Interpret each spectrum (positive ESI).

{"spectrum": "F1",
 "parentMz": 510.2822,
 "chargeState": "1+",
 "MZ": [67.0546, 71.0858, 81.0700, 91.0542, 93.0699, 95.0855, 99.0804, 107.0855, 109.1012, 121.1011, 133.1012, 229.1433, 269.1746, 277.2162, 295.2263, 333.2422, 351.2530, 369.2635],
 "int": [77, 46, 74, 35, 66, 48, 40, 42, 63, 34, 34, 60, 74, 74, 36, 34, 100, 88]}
Neutral losses: C2H8NO4P to 369.2635. By mass alone: 109.1012 C8H13+, 107.0855 C8H11+, 99.0804 C6H11O+, 95.0855 C7H11+, 93.0699 C7H9+, 91.0542 C7H7+, 81.0700 C6H9+, 71.0858 C5H11+, 67.0546 C5H7+. Ranked ion formulas (unconfirmed): C23H45NO9P+ (100% of fragment height); C25H40N3O8+ (100% of fragment height). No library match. RT = 4.4 min

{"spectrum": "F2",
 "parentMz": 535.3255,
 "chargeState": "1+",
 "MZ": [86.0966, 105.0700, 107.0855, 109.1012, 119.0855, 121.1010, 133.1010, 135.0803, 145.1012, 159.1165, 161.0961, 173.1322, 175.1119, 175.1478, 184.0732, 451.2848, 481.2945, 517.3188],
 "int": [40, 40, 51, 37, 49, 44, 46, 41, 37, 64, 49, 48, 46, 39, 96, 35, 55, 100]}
Neutral losses: 3 H2O to 481.2945. By mass alone: 173.1322 C13H17+, 159.1165 C12H15+, 145.1012 C11H13+, 135.0803 C9H11O+, 119.0855 C9H11+, 109.1012 C8H13+, 107.0855 C8H11+, 105.0700 C8H9+, 86.0966 C5H12N+. No confident formula. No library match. RT = 4.2 min

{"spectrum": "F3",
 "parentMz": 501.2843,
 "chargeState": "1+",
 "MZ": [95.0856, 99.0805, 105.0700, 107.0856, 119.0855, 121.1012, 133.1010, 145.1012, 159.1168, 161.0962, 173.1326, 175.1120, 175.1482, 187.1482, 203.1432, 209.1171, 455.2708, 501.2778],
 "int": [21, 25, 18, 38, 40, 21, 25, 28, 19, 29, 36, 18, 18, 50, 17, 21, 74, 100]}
By mass alone: 173.1326 C13H17+, 159.1168 C12H15+, 145.1012 C11H13+, 119.0855 C9H11+, 107.0856 C8H11+, 105.0700 C8H9+, 99.0805 C6H11O+, 95.0856 C7H11+. No confident formula. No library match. RT = 4.6 min

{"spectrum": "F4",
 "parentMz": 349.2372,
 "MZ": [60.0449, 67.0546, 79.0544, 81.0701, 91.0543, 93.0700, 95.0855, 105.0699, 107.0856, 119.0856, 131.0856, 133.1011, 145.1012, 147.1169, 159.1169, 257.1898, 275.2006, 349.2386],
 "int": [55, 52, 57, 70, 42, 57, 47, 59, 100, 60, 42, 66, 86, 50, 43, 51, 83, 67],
 "annotation": ["", "C5H7+", "C6H7+", "C6H9+", "C7H7+", "C7H9+", "C7H11+", "C8H9+", "C8H11+", "C9H11+", "C10H11+", "", "C11H13+", "", "C12H15+", "C18H25O+ (loss of C3H8O3)", "C18H27O2+ (loss of C3H6O2)", "C21H33O4+ (precursor)"]}
Tentatively the lipid MG 18:4;O (C21H34O5, [M+H-H2O]+). Estimated probability 0.57. RT = 4.2 min

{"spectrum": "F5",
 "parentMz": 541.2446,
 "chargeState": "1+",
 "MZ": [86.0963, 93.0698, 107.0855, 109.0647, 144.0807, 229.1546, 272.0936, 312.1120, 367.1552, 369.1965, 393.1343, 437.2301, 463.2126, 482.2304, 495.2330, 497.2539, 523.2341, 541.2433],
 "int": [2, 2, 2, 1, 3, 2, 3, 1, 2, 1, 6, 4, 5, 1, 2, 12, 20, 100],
 "annotation": ["C5H12N+", "C7H9+", "C8H11+", "C7H9O+", "C10H10N+", "C11H21N2O3+", "C18H12N2O+•", "", "", "C25H25N2O+", "C24H17N4O2+", "", "C29H27N4O2+ (loss of C2H6O3)", "", "", "C30H33N4O3+ (loss of CO2)", "C31H31N4O4+ (loss of H2O)", "C31H33N4O5+ (precursor)"]}
Best ion formula, uncertain: C31H33N4O5+. Estimated probability 0.79. RT = 4.4 min

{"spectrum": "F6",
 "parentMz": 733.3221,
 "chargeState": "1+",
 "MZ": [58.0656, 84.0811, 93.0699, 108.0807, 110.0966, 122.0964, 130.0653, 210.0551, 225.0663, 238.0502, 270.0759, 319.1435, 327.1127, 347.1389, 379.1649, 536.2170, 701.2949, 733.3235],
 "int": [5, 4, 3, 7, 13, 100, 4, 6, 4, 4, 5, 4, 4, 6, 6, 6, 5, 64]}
By mass alone: 122.0964 C8H12N+, 110.0966 C7H12N+, 108.0807 C7H10N+, 58.0656 C3H8N+. No confident formula. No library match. RT = 4.3 min

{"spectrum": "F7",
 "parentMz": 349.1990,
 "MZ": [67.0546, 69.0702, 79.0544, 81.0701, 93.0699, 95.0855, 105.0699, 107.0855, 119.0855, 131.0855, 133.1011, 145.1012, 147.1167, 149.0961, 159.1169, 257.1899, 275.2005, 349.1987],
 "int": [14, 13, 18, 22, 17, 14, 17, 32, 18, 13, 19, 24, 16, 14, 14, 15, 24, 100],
 "annotation": ["C5H7+", "C5H9+", "C6H7+", "C6H9+", "C7H9+", "C7H11+", "C8H9+", "C8H11+", "C9H11+", "C10H11+", "", "C11H13+", "", "C10H13O+", "C12H15+", "C18H25O+ (loss of H5NaO4)", "C18H27O2+ (loss of H3NaO3)", "C18H30NaO5+ (precursor)"]}
C18H30NaO5+; most likely C18H30O5 as [M+Na]+. No structure assigned. Estimated probability 0.81. RT = 4.3 min

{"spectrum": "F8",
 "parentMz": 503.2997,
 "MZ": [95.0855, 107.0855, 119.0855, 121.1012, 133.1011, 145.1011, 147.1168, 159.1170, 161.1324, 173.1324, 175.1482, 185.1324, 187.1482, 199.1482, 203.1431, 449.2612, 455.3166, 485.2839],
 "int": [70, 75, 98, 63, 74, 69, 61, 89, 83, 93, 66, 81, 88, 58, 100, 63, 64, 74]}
By mass alone: 173.1324 C13H17+, 161.1324 C12H17+, 159.1170 C12H15+, 145.1011 C11H13+, 119.0855 C9H11+, 107.0855 C8H11+, 95.0855 C7H11+. Ranked ion formulas (unconfirmed): C29H43O7+ (90% of fragment height). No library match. RT = 4.3 min

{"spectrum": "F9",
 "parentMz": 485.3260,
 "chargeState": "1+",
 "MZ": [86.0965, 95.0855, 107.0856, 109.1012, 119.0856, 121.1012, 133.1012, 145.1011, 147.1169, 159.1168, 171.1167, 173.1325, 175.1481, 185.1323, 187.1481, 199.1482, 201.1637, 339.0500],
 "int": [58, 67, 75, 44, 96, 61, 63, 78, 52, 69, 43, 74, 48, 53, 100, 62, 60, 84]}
By mass alone: 173.1325 C13H17+, 171.1167 C13H15+, 159.1168 C12H15+, 145.1011 C11H13+, 119.0856 C9H11+, 109.1012 C8H13+, 107.0856 C8H11+, 95.0855 C7H11+, 86.0965 C5H12N+. No confident formula. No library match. RT = 4.3 min

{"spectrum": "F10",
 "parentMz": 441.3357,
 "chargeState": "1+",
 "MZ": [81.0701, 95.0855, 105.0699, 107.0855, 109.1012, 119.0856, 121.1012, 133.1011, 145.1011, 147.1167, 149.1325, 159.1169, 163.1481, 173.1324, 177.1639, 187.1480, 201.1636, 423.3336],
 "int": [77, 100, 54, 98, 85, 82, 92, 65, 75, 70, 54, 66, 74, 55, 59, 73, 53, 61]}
Ranked ion formulas (unconfirmed): C29H45O3+ (95% of fragment height). Assuming C29H45O3+: main product ions: 201.1636 C15H21+, 187.1480 C14H19+, 177.1639 C13H21+, 173.1324 C13H17+, 163.1481 C12H19+, 159.1169 C12H15+, 149.1325 C11H17+, 145.1011 C11H13+, 119.0856 C9H11+, 109.1012 C8H13+, 107.0855 C8H11+, 105.0699 C8H9+, 95.0855 C7H11+, 81.0701 C6H9+. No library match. RT = 4.3 min

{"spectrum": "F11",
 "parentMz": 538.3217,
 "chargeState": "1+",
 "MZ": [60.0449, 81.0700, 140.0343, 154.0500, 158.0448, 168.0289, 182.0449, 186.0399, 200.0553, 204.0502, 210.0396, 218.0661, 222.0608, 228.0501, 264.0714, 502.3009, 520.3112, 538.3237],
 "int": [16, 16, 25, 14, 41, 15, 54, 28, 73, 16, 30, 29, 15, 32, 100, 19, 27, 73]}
Neutral losses: H2O to 520.3112, 2 H2O to 502.3009. By mass alone: 158.0448 C6H8NO4+, 154.0500 C7H8NO3+, 140.0343 C6H6NO3+, 81.0700 C6H9+, 60.0449 C2H6NO+. No confident formula. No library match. RT = 4.3 min

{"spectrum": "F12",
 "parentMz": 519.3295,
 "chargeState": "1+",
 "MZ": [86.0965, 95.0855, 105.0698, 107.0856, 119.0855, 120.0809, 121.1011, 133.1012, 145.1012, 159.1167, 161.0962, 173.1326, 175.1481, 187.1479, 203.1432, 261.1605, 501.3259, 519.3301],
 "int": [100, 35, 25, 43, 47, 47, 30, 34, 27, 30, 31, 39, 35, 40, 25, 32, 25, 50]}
By mass alone: 173.1326 C13H17+, 159.1167 C12H15+, 145.1012 C11H13+, 120.0809 C8H10N+, 119.0855 C9H11+, 107.0856 C8H11+, 105.0698 C8H9+, 95.0855 C7H11+, 86.0965 C5H12N+. Ranked ion formulas (unconfirmed): C25H47N2O9+ (96% of fragment height). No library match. RT = 4.5 min

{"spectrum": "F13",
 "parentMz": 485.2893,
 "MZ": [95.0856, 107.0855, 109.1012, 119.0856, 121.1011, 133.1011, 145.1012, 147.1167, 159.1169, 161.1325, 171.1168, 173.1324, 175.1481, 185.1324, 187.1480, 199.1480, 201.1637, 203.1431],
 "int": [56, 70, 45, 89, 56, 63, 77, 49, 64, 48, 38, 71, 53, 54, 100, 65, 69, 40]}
By mass alone: 173.1324 C13H17+, 171.1168 C13H15+, 161.1325 C12H17+, 159.1169 C12H15+, 145.1012 C11H13+, 119.0856 C9H11+, 109.1012 C8H13+, 107.0855 C8H11+, 95.0856 C7H11+. No confident formula. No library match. RT = 4.3 min

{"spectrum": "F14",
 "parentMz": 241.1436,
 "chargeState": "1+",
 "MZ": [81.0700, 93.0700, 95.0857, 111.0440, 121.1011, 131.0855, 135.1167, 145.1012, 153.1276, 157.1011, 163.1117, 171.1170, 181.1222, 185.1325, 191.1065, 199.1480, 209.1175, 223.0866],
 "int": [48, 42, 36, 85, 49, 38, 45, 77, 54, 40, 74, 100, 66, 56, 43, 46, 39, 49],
 "annotation": ["C6H9+", "C7H9+", "C7H11+", "C6H7O2+", "", "C10H11+", "", "C11H13+ (loss of C2H8O4)", "C10H17O+ (loss of C3H4O3)", "C12H13+ (loss of CH8O4)", "C11H15O+ (loss of C2H6O3)", "", "C11H17O2+ (loss of C2H4O2)", "", "C12H15O2+ (loss of CH6O2)", "", "C12H17O3+ (loss of CH4O)", ""]}
Ion formula C13H21O4+; adduct and structure open. Estimated probability 0.99. RT = 4.4 min.
Ranked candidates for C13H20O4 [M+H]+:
methyl 7-(3-hydroxy-5-oxocyclopenten-1-yl)heptanoate, COC(=O)CCCCCCC1=CC(O)CC1=O 0.09
methyl 7-(2,5-dioxocyclopentyl)heptanoate, COC(=O)CCCCCCC1C(=O)CCC1=O 0.09
methyl 7-(2-methyl-5-oxo-2H-furan-4-yl)heptanoate, COC(=O)CCCCCCC1=CC(C)OC1=O 0.04
methyl 7-(4-hydroxy-5-oxocyclopenten-1-yl)heptanoate, COC(=O)CCCCCCC1=CCC(O)C1=O 0.04
other 0.74

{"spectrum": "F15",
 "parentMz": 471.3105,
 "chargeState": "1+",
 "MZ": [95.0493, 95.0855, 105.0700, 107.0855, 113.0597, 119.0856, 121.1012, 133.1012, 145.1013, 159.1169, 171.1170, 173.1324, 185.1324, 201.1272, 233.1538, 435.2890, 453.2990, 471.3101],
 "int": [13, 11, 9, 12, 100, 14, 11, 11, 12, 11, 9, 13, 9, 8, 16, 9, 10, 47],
 "annotation": ["C6H7O+", "C7H11+", "C8H9+", "C8H11+", "C6H9O2+", "C9H11+", "", "", "C11H13+", "C12H15+", "C13H15+", "C13H17+", "C14H17+", "C14H17O+", "C15H21O2+", "C29H39O3+ (loss of 2 H2O)", "C29H41O4+ (loss of H2O)", "C29H43O5+ (precursor)"]}
Ion formula C29H43O5+; adduct and structure open. This scan alone may not settle the call. Estimated probability 0.97. RT = 4.5 min

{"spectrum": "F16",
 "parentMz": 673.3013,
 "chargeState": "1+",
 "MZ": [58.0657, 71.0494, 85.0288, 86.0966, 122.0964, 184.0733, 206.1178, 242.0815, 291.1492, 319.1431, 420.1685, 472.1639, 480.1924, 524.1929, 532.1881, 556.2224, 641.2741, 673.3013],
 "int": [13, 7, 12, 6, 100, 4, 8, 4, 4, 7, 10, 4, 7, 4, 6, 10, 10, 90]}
Neutral losses: CH4O to 641.2741. By mass alone: 122.0964 C8H12N+, 86.0966 C5H12N+, 85.0288 C4H5O2+, 71.0494 C4H7O+. No confident formula. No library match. RT = 4.3 min

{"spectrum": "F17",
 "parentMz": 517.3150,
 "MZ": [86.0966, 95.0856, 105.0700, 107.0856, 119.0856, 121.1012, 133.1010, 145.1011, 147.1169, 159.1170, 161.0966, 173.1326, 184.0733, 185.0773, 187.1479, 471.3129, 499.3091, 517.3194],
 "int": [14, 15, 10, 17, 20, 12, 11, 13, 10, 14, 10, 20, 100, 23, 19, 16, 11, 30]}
By mass alone: 173.1326 C13H17+, 159.1170 C12H15+, 145.1011 C11H13+, 119.0856 C9H11+, 107.0856 C8H11+, 105.0700 C8H9+, 95.0856 C7H11+, 86.0966 C5H12N+. No confident formula. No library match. RT = 4.5 min

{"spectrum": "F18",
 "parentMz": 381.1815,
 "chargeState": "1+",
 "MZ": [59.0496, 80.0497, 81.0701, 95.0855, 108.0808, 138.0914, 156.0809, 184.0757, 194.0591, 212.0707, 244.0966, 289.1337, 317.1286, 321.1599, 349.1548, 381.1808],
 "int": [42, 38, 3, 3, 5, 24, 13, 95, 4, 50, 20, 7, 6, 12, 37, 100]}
Neutral losses: CH4O to 349.1548, C2H4O2 to 321.1599. Ranked ion formulas (unconfirmed): C22H25N2O4+ (97% of fragment height). If right, neutral C22H24N2O4, [M+H]+. Assuming C22H25N2O4+: peaks explained: 349.1548 C21H21N2O3+, 321.1599 C20H21N2O2+, 317.1286 C20H17N2O2+, 289.1337 C19H17N2O+, 244.0966 C14H14NO3+, 212.0707 C13H10NO2+, 184.0757 C12H10NO+, 156.0809 C11H10N+, 138.0914 C8H12NO+, 108.0808 C7H10N+, 80.0497 C5H6N+, 59.0496 C3H7O+. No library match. RT = 4.5 min

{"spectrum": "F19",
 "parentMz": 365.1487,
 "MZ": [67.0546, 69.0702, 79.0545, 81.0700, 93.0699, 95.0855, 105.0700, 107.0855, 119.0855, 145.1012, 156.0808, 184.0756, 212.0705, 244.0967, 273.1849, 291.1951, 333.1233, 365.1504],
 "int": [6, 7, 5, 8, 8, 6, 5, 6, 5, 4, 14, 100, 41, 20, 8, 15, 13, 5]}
Neutral losses: CH4O to 333.1233. By mass alone: 156.0808 C11H10N+, 107.0855 C8H11+, 95.0855 C7H11+, 93.0699 C7H9+, 81.0700 C6H9+, 69.0702 C5H9+, 67.0546 C5H7+. No confident formula. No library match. RT = 4.3 min

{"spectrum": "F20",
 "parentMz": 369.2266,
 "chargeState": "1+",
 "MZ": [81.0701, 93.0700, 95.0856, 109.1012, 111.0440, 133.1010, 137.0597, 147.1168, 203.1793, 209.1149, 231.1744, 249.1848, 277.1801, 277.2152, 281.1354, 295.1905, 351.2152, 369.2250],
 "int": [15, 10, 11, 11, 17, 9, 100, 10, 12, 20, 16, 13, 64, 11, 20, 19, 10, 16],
 "annotation": ["C6H9+", "C7H9+", "C7H11+", "C8H13+", "C6H7O2+", "", "C8H9O2+", "", "C15H23+", "", "C16H23O+", "C16H25O2+", "C17H25O3+ (loss of C3H8O3)", "", "", "C17H27O4+ (loss of C3H6O2)", "", "C20H33O6+ (precursor)"]}
C20H33O6+; most likely C20H32O6 as [M+H]+. No structure assigned. Estimated probability 0.81. RT = 4.6 min

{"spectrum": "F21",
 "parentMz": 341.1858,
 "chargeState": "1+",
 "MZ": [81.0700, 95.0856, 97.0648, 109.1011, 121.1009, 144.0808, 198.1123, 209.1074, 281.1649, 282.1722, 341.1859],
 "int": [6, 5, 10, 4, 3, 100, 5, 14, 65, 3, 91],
 "annotation": ["C6H9+", "C7H11+", "C6H9O+", "C8H13+", "", "C10H10N+", "C10H16NO3+", "C14H13N2+", "C18H21N2O+ (loss of C2H4O2)", "", "C20H25N2O3+ (precursor)"]}
C20H25N2O3+; most likely C20H24N2O3 as [M+H]+. No structure assigned. Estimated probability 0.89. RT = 4.6 min

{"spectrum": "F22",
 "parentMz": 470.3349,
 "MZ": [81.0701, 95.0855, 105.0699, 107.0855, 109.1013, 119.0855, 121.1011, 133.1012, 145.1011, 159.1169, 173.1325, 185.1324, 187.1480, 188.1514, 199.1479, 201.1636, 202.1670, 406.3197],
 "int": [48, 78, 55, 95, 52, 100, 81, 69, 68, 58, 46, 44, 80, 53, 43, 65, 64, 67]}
C30H45O4+; most likely C30H44O4 as [M+H]+. No structure assigned. Class: Prenol lipids. What was isolated is the M+1 isotope of that ion. Estimated probability 0.74. RT = 4.6 min

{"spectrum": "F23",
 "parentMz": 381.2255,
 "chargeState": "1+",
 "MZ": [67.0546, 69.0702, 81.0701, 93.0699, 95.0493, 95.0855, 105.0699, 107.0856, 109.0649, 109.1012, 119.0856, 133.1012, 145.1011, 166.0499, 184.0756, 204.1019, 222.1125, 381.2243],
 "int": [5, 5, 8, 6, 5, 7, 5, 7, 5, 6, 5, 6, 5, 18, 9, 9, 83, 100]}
By mass alone: 145.1011 C11H13+, 119.0856 C9H11+, 109.1012 C8H13+, 109.0649 C7H9O+, 107.0856 C8H11+, 105.0699 C8H9+, 95.0855 C7H11+, 95.0493 C6H7O+, 93.0699 C7H9+, 81.0701 C6H9+, 69.0702 C5H9+, 67.0546 C5H7+. No confident formula. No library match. RT = 4.2 min

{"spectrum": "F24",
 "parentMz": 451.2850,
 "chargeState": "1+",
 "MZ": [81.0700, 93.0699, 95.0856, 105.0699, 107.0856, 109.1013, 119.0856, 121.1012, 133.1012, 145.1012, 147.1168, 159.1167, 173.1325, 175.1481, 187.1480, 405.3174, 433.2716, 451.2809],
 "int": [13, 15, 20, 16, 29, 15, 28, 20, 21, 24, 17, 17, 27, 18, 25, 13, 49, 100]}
By mass alone: 173.1325 C13H17+, 159.1167 C12H15+, 145.1012 C11H13+, 119.0856 C9H11+, 109.1013 C8H13+, 107.0856 C8H11+, 105.0699 C8H9+, 95.0856 C7H11+, 93.0699 C7H9+, 81.0700 C6H9+. No confident formula. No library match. RT = 4.5 min

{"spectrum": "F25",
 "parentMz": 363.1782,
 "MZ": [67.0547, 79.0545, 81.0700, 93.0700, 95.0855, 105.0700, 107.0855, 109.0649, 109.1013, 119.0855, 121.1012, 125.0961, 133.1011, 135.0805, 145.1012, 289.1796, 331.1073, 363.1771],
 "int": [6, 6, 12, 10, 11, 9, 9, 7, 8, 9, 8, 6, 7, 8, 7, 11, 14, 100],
 "annotation": ["C5H7+", "C6H7+", "C6H9+", "C7H9+", "C7H11+", "C8H9+", "C8H11+", "C7H9O+", "C8H13+", "C9H11+", "", "C8H13O+", "", "C9H11O+", "C11H13+", "C18H25O3+ (loss of H3NaO3)", "", "C18H28NaO6+ (precursor)"]}
Best ion formula, uncertain: C18H28NaO6+. Estimated probability 0.80. RT = 4.4 min

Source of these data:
Source given for the study: environmental samples
Mass spectrometer: Q Exactive
Preparation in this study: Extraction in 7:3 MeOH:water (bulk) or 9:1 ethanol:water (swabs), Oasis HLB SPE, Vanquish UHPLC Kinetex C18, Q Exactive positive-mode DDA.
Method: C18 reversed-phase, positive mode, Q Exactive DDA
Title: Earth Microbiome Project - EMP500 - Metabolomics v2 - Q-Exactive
